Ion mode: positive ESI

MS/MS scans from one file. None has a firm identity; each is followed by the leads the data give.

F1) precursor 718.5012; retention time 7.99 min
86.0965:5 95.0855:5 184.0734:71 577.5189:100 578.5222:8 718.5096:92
Candidate ion formulas, none certain: C38H73NO9P+ (score 0.85, explains 86%). The first would be C38H72NO9P as [M+H]+. Under C38H73NO9P+: peaks explained: 577.5189 C37H69O4+, 184.0734 C5H15NO4P+, 95.0855 C7H11+, 86.0965 C5H12N+.

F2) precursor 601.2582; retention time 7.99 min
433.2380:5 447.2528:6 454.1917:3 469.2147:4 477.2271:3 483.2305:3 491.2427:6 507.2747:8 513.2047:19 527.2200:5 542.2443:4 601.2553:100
Candidate ion formulas, none certain: C31H41N2O8S+ (score 0.09, explains 100%).

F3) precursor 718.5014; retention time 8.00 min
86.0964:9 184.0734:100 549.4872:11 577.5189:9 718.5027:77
Ion C38H73NO9P+, likely [M+H-H2O]+ of C38H74NO10P; structure open. This scan alone may not settle the call. Confidence 0.84.
Peak formulas, by exact mass: 86.0964 C5H12N+; 184.0734 C5H15NO4P+; 549.4872 C35H65O4+; 577.5189 C37H69O4+; 718.5027 C38H73NO9P+ (precursor)

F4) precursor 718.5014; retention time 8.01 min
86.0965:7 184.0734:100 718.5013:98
Ion C38H73NO9P+, likely [M+H-H2O]+ of C38H74NO10P; structure open. This scan alone may not settle the call. Confidence 0.84.
Peak formulas, by exact mass: 86.0965 C5H12N+; 184.0734 C5H15NO4P+; 718.5013 C38H73NO9P+ (precursor)

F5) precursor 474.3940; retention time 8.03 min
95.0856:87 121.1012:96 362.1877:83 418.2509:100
Ion C30H52NO3+, likely [M+NH4]+ of C30H48O3; structure open.

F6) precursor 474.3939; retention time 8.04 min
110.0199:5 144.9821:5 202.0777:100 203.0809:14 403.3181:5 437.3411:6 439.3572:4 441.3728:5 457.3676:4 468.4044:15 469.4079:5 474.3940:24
Best ion formula, uncertain: C30H52NO3+.

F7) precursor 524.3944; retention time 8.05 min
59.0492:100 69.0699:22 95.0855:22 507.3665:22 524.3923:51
Best ion formula, uncertain: C30H54NO6+. This scan alone may not settle the call. Confidence 0.88.
Peak formulas, by exact mass: 59.0492 C3H7O+; 69.0699 C5H9+; 95.0855 C7H11+; 507.3665 C30H51O6+ (NH3 lost); 524.3923 C30H54NO6+ (precursor)

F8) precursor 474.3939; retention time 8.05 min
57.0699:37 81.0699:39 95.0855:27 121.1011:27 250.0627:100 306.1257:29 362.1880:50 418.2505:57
Composition C30H52NO3+; not identified further.

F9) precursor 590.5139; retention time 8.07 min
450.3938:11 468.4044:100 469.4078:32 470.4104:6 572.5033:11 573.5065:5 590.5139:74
Best ion formula, uncertain: C37H68NO4+. This scan alone may not settle the call. Confidence 0.86.
Peak formulas, by exact mass: 450.3938 C28H52NO3+; 468.4044 C28H54NO4+; 572.5033 C37H66NO3+ (H2O lost); 590.5139 C37H68NO4+ (precursor)

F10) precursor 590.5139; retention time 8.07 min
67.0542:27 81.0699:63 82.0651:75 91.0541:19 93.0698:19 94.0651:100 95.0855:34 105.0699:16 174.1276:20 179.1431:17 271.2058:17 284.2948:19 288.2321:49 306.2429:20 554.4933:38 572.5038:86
Composition C37H68NO4+; not identified further. This scan alone may not settle the call. Confidence 0.91.
Peak formulas, by exact mass: 67.0542 C5H7+; 81.0699 C6H9+; 82.0651 C5H8N+; 91.0541 C7H7+; 93.0698 C7H9+; 94.0651 C6H8N+; 95.0855 C7H11+; 105.0699 C8H9+; 174.1276 C12H16N+; 179.1431 C12H19O+; 271.2058 C19H27O+; 284.2948 C18H38NO+; 288.2321 C19H30NO+; 306.2429 C19H32NO2+; 554.4933 C37H64NO2+ (2 H2O lost); 572.5038 C37H66NO3+ (H2O lost)

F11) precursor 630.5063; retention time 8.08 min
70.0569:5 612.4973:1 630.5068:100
Best ion formula, uncertain: C37H69NNaO5+.

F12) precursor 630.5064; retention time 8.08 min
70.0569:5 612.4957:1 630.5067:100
Best ion formula, uncertain: C37H69NNaO5+.

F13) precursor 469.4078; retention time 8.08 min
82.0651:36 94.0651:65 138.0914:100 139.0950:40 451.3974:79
Composition C28H54NO4+; not identified further. What was isolated is the M+1 isotope of that ion. Confidence 0.93.

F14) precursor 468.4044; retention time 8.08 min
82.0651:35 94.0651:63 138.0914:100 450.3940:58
Best ion formula, uncertain: C28H54NO4+. Confidence 0.83.
Peak formulas, by exact mass: 82.0651 C5H8N+; 94.0651 C6H8N+; 138.0914 C8H12NO+; 450.3940 C28H52NO3+ (H2O lost)

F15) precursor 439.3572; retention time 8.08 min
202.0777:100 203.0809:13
Composition C30H47O2+; not identified further. This ion alone may not settle the call.
